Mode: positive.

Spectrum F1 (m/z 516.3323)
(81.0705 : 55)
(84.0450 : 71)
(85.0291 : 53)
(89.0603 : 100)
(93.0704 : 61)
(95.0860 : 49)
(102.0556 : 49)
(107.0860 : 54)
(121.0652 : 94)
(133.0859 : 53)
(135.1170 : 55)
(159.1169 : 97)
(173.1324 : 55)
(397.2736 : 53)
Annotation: Ion formula probably C30H46NO6+. Retention 10.8 min.
Peak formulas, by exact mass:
81.0705 = C6H9+
84.0450 = C4H6NO+
85.0291 = C4H5O2+
93.0704 = C7H9+
95.0860 = C7H11+
102.0556 = C4H8NO2+
107.0860 = C8H11+
121.0652 = C8H9O+
135.1170 = C10H15+
159.1169 = C12H15+
173.1324 = C13H17+

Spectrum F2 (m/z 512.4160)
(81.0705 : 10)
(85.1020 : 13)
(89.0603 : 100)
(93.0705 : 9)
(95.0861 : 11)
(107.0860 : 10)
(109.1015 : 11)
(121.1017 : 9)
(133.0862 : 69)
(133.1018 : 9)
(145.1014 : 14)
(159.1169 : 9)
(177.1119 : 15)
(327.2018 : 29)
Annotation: Ion formula probably C26H58NO8+. A better scan would help confirm this. Retention 10.8 min.
Structure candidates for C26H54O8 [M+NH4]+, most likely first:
Dodecylheptaglycol, CCCCCCCCCCCCOCCOCCOCCOCCOCCOCCOCCO: 15%
none of these: 85%
Peak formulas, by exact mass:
81.0705 = C6H9+
85.1020 = C6H13+
89.0603 = C4H9O2+
93.0705 = C7H9+
95.0861 = C7H11+
107.0860 = C8H11+
109.1015 = C8H13+
121.1017 = C9H13+
133.0862 = C6H13O3+
133.1018 = C10H13+
145.1014 = C11H13+
159.1169 = C12H15+
177.1119 = C8H17O4+
327.2018 = C14H31O8+

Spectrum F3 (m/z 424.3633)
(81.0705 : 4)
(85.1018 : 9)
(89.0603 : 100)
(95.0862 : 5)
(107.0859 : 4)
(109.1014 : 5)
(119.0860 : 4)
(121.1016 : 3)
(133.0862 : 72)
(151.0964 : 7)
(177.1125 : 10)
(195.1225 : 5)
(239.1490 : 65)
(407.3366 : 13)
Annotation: Likely Laureth-5, CCCCCCCCCCCCOCCOCCOCCOCCOCCO or a close isomer (C22H46O6, [M+NH4]+). Class: Organooxygen compounds. Retention 10.8 min.
Structure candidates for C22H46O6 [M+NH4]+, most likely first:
Laureth-5, CCCCCCCCCCCCOCCOCCOCCOCCOCCO: 78%
none of these: 22%
Peak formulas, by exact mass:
81.0705 = C6H9+
85.1018 = C6H13+
95.0862 = C7H11+
107.0859 = C8H11+
109.1014 = C8H13+
151.0964 = C6H15O4+
195.1225 = C8H19O5+
239.1490 = C10H23O6+

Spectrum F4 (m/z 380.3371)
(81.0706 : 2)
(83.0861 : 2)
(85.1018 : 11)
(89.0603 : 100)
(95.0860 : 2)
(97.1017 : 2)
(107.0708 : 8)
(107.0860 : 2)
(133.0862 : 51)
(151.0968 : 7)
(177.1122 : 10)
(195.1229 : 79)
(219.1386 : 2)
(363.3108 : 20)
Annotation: Likely 3,6,9,12-Tetraoxatetracosan-1-ol, CCCCCCCCCCCCOCCOCCOCCOCCO or a close isomer (C20H42O5, [M+NH4]+). Class: Organooxygen compounds. Retention 10.8 min.
Structure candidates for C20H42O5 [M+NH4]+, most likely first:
3,6,9,12-Tetraoxatetracosan-1-ol, CCCCCCCCCCCCOCCOCCOCCOCCO: 82%
2-[2-[2-[2-(3-methylundecoxy)ethoxy]ethoxy]ethoxy]ethanol, CCCCCCCCC(C)CCOCCOCCOCCOCCO: 6%
none of these: 12%
Peak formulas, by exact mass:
85.1018 = C6H13+
107.0708 = C4H11O3+
151.0968 = C6H15O4+
195.1229 = C8H19O5+
363.3108 = C20H43O5+

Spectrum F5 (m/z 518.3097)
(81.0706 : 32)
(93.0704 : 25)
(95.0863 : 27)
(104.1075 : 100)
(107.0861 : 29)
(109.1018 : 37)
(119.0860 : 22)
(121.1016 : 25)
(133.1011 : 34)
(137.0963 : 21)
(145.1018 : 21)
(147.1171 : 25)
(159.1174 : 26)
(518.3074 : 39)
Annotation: Ion formula probably C27H45NNaO7+. Another ion of the same compound would help confirm this. Retention 10.8 min.
Peak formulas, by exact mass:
81.0706 = C6H9+
93.0704 = C7H9+
95.0863 = C7H11+
104.1075 = C5H14NO+
107.0861 = C8H11+
109.1018 = C8H13+
119.0860 = C9H11+
121.1016 = C9H13+
133.1011 = C10H13+
137.0963 = C9H13O+
145.1018 = C11H13+
147.1171 = C11H15+
159.1174 = C12H15+
518.3074 = precursor

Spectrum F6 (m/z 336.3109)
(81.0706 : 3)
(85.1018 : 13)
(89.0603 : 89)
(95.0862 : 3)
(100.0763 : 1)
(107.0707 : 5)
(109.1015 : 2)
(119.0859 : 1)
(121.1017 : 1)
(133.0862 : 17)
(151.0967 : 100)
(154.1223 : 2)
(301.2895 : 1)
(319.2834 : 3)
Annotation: Likely Triethylene Glycol Monododecyl Ether, CCCCCCCCCCCCOCCOCCOCCO or a close isomer (C18H38O4, [M+NH4]+). Class: Organooxygen compounds. Retention 10.9 min.
Structure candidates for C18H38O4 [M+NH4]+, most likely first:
Triethylene Glycol Monododecyl Ether, CCCCCCCCCCCCOCCOCCOCCO: 72%
2-[2-[2-(10-methylundecoxy)ethoxy]ethoxy]ethanol, CC(C)CCCCCCCCCOCCOCCOCCO: 6%
2-[2-[2-(3-methylundecoxy)ethoxy]ethoxy]ethanol, CCCCCCCCC(C)CCOCCOCCOCCO: 5%
2-[2-[2-(9-methylundecoxy)ethoxy]ethoxy]ethanol, CCC(C)CCCCCCCCOCCOCCOCCO: 4%
2-[2-[2-(5-methylundecoxy)ethoxy]ethoxy]ethanol, CCCCCCC(C)CCCCOCCOCCOCCO: 3%
none of these: 10%
Peak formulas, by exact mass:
85.1018 = C6H13+
107.0707 = C4H11O3+
151.0967 = C6H15O4+

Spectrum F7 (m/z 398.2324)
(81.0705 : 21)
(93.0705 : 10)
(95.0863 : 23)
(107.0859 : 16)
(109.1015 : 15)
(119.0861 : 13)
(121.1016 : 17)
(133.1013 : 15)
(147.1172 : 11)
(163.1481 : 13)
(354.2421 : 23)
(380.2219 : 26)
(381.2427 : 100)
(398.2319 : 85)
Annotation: Ion formula probably C24H32NO4+. Retention 10.9 min.
Peak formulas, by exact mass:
81.0705 = C6H9+
93.0705 = C7H9+
95.0863 = C7H11+
107.0859 = C8H11+
109.1015 = C8H13+
119.0861 = C9H11+
121.1016 = C9H13+
133.1013 = C10H13+
147.1172 = C11H15+
163.1481 = C12H19+
398.2319 = precursor

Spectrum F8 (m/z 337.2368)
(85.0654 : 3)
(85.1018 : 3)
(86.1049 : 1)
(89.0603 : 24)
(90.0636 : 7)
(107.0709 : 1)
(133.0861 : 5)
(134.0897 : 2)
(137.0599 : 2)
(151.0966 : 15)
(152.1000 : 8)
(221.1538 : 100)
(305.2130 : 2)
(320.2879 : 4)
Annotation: Ion C20H33O4+, likely [M+H]+ of C20H32O4; structure open. Retention 10.9 min.
Peak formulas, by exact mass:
151.0966 = C6H15O4+
221.1538 = C14H21O2+

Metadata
Source given for the study: environmental samples
Instrument: Q Exactive
Preparation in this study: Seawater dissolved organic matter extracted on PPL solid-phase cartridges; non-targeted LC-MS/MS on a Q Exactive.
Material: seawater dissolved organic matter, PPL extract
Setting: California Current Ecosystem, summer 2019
Extract: PPL solid-phase extraction
Dataset: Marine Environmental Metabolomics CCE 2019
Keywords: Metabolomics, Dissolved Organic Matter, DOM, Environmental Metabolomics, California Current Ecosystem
